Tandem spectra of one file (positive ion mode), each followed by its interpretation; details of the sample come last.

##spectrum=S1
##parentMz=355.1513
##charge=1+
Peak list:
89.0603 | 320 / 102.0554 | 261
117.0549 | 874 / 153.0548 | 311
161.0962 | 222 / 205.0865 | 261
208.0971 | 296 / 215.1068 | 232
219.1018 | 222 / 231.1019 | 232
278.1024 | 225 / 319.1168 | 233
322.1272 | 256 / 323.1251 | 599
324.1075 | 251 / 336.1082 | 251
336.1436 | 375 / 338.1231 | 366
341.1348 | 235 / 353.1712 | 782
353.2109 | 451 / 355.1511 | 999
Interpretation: Ion formula probably C16H23N2O7+. (p = 0.52). Eluted at 255 s.

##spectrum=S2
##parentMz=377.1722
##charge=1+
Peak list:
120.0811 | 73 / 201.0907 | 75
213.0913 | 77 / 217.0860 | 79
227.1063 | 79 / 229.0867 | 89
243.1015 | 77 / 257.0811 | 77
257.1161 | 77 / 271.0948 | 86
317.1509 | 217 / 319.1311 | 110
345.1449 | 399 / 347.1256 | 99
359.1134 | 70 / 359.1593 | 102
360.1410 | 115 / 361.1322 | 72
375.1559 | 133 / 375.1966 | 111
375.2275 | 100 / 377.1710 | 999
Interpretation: Ion formula probably C19H25N2O6+. (p = 0.81). Eluted at 254 s.

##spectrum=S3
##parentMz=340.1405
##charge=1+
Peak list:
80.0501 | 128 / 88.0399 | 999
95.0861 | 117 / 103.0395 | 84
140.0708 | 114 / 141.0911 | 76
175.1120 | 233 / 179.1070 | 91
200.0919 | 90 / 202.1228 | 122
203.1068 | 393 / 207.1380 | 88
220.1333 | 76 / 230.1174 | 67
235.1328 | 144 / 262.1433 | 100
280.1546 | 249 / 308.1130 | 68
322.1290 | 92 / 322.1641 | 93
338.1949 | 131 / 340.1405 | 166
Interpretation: Ion formula probably C16H22NO7+. (p = 0.72). Eluted at 257 s.

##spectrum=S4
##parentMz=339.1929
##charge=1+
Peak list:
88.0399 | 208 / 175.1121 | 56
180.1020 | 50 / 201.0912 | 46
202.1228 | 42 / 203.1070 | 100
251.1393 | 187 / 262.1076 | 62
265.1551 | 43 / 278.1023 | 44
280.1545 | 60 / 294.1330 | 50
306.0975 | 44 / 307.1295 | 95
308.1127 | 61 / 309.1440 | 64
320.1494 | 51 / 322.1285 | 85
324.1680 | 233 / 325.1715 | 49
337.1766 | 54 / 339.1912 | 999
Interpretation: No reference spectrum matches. Candidate ion formulas, none certain: C17H27N2O5+ (score 0.65, explains 65%). The first would be C17H26N2O5 as [M+H]+. By mass alone: 88.0399 C3H6NO2+. Eluted at 259 s.

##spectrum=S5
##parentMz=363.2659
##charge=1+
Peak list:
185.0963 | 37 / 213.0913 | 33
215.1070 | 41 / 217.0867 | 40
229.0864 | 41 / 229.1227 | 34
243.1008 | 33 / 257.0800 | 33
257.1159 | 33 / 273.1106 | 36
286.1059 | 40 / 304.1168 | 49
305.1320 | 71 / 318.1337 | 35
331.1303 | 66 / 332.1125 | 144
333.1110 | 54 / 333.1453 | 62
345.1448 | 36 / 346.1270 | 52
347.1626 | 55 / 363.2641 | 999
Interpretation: Likely calcium adduct ion: CaC15H39N4O3+. (p = 0.52). Eluted at 259 s.

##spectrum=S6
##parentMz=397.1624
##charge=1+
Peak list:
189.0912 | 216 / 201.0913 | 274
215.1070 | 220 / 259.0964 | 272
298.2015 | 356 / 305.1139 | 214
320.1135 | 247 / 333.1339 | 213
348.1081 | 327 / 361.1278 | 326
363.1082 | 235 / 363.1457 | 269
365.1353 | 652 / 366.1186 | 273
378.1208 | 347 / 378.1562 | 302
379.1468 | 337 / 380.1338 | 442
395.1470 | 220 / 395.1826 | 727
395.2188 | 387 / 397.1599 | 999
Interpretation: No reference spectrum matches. No formula scored well. Losses from the precursor: NH3 to 380.1338, CH5N to 366.1186, CH4O to 365.1353. Eluted at 258 s.

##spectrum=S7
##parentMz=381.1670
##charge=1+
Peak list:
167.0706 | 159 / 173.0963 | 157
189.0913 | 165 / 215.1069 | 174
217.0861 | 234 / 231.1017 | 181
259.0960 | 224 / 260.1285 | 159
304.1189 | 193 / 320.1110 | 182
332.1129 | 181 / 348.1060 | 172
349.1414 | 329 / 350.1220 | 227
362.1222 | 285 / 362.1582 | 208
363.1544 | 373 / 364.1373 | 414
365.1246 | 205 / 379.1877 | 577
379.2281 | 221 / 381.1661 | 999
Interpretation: Ion formula probably C18H25N2O7+. This ion alone may not settle the call. (p = 0.65). Eluted at 260 s.

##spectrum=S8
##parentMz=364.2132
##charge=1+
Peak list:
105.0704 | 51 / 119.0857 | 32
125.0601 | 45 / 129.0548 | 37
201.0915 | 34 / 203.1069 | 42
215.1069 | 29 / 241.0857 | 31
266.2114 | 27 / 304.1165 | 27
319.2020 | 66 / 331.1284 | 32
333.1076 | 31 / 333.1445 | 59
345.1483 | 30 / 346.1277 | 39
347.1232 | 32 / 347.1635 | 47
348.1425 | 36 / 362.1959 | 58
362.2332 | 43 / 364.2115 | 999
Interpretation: Ion formula C20H30NO5+; adduct and structure open. Eluted at 253 s.

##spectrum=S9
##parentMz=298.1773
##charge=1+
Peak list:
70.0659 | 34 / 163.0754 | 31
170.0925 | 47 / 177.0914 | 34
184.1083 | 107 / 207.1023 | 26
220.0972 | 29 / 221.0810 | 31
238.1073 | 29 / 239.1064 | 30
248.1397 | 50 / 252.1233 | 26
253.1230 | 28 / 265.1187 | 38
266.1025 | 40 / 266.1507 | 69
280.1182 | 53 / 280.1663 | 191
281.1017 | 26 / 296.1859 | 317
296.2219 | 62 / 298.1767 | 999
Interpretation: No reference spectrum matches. No formula scored well. Losses from the precursor: H2O to 280.1663, CH4O to 266.1507. By mass alone: 170.0925 C7H12N3O2+, 70.0659 C4H8N+. Eluted at 257 s.

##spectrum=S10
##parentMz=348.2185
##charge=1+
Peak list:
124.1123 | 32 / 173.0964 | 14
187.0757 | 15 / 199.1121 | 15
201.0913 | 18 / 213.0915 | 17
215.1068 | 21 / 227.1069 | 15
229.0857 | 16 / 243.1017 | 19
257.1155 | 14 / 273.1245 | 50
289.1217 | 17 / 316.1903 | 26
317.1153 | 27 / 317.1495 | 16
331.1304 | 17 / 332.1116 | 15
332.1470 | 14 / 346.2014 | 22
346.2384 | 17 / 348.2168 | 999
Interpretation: Ion formula probably C20H30NO4+. Eluted at 254 s.

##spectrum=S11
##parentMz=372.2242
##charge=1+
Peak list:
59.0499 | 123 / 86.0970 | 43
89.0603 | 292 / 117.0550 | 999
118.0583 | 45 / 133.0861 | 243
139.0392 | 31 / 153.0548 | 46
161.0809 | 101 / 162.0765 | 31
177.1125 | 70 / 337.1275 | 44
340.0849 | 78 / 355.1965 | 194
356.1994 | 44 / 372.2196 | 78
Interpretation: Likely COC(=O)COCCOCCOCCOCCOCCOCCO (C15H30O9, [M+NH4]+). Likely class: Carboxylic acids and derivatives. (p = 0.71). Eluted at 256 s.
Structure candidates for C15H30O9 [M+NH4]+, most likely first: COC(=O)COCCOCCOCCOCCOCCOCCO 0.71; O=C(O)CCOCCOCCOCCOCCOCCOCCO 0.05; none of these 0.24

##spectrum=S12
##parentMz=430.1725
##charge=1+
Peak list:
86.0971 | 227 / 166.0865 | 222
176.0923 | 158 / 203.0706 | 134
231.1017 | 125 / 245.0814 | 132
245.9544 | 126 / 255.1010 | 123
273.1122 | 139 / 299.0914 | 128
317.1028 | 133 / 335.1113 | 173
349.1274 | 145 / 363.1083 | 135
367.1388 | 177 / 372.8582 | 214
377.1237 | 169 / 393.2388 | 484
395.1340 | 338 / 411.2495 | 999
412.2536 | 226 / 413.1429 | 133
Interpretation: Ion formula probably C19H28NO10+. (p = 0.54). Eluted at 258 s.

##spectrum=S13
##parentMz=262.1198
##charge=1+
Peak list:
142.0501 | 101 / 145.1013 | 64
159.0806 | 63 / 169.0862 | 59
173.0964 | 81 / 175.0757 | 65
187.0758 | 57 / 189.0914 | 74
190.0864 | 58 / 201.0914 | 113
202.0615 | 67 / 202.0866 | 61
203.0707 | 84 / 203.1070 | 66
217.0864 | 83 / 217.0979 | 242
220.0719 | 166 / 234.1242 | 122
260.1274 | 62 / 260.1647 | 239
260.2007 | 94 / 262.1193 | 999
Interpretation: [M+H]+ of C13H15N3O3; a weak lead is Imazapyr, CC(C)C1(C)NC(c2ncccc2C(=O)O)=NC1=O or something close to it. (p = 0.63). Eluted at 256 s.
Structure candidates for C13H15N3O3 [M+H]+, most likely first: Imazapyr, CC(C)C1(C)NC(c2ncccc2C(=O)O)=NC1=O 0.10; none of these 0.90

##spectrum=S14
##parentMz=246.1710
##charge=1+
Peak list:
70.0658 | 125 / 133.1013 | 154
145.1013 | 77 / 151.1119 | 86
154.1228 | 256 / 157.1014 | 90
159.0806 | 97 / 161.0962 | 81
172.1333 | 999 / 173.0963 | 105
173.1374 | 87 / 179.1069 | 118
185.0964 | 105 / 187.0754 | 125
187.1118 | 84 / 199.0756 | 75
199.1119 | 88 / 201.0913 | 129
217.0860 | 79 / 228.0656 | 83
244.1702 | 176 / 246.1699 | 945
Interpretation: Ion formula probably C12H24NO4+. (p = 0.72). Eluted at 254 s.

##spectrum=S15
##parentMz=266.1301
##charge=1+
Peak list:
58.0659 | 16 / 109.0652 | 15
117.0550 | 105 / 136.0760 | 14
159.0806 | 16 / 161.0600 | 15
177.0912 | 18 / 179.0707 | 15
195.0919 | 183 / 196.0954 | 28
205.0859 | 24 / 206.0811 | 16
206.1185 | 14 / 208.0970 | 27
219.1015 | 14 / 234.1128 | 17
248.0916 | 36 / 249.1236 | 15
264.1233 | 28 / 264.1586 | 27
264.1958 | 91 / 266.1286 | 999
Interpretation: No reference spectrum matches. No formula scored well. By mass alone: 109.0652 C7H9O+, 58.0659 C3H8N+. Eluted at 258 s.

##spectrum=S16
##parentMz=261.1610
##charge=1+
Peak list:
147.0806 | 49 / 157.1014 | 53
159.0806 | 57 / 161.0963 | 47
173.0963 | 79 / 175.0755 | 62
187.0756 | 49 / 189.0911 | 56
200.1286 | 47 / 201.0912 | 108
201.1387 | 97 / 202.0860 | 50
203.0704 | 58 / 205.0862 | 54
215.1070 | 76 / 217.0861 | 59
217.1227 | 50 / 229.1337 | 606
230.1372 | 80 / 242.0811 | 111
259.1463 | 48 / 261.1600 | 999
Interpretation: Ion formula probably C15H21N2O2+. (p = 0.57). Eluted at 261 s.
Structure candidates for C15H20N2O2 [M+H]+, most likely first: COC1(OC)CCCN2CC(c3ccccc3)N=C21 0.19; none of these 0.81

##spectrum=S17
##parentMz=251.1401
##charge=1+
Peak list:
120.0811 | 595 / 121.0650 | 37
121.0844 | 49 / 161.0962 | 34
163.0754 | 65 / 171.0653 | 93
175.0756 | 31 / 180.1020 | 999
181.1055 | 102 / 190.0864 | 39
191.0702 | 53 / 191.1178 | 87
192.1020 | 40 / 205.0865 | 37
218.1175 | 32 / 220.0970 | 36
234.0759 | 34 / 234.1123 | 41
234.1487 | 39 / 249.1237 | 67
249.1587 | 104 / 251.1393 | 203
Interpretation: [M+H]+ of C13H18N2O3; a weak lead is COC(=O)C(Cc1ccccc1)NC(=O)C(C)N or something close to it. Likely class: Carboxylic acids and derivatives. (p = 0.50). Eluted at 253 s.
Structure candidates for C13H18N2O3 [M+H]+, most likely first: COC(=O)C(Cc1ccccc1)NC(=O)C(C)N 0.23; none of these 0.77

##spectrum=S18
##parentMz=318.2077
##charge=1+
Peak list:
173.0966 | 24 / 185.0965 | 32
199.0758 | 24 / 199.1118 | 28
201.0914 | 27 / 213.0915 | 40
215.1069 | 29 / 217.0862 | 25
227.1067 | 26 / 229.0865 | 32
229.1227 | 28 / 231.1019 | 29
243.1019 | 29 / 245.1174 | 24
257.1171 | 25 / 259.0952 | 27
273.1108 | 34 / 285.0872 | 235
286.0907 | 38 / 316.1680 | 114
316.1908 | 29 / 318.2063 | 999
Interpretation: Ion C19H28NO3+, likely [M+NH4]+ of C19H24O3; structure open. Eluted at 259 s.

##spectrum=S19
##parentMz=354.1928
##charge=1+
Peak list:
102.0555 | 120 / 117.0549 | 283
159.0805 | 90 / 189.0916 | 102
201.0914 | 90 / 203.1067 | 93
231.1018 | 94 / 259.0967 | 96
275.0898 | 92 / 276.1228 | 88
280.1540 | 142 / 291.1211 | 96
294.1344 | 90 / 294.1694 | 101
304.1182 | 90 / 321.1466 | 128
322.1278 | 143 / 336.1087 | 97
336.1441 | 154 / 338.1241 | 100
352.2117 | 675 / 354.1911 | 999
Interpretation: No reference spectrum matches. No formula scored well. By mass alone: 117.0549 C5H9O3+, 102.0555 C4H8NO2+. Eluted at 257 s.

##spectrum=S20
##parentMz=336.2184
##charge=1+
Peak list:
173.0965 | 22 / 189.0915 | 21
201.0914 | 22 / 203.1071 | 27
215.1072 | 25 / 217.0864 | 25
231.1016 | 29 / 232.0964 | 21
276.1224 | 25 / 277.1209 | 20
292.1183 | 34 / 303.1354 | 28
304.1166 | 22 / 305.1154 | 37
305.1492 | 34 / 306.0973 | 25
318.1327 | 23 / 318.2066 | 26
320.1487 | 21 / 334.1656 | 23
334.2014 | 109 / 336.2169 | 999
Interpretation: Ion formula C19H30NO4+; adduct and structure open. Eluted at 261 s.

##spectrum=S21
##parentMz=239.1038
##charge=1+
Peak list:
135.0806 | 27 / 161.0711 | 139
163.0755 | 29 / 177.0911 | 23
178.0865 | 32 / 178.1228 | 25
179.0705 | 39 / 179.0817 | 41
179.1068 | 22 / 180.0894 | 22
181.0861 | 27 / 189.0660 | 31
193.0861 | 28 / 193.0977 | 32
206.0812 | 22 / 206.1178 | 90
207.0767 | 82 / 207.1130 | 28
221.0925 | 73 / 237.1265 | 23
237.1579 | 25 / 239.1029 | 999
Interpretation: Ion C11H15N2O4+, likely [M+H]+ of C11H14N2O4; structure open. (p = 0.86). Eluted at 262 s.

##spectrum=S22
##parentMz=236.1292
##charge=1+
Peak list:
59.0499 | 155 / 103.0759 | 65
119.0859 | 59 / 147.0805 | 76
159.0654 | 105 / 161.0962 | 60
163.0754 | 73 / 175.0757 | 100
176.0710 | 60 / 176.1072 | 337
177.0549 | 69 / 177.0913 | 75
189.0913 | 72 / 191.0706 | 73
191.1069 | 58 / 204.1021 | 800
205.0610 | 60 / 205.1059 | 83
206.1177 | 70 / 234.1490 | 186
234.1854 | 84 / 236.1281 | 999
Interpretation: Ion C13H18NO3+, likely [M+H]+ of C13H17NO3; structure open. (p = 0.71). Eluted at 259 s.

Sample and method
Listed for the study as a whole: Synechococcus, environmental samples
MS platform: Q Exactive HF-X
Preparation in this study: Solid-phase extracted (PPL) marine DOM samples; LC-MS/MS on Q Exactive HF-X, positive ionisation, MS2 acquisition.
Run details: method: positive mode, MS2, Q Exactive HF-X
Data set: DOM Interlab-LCMS 2021 - lab 18
MassIVE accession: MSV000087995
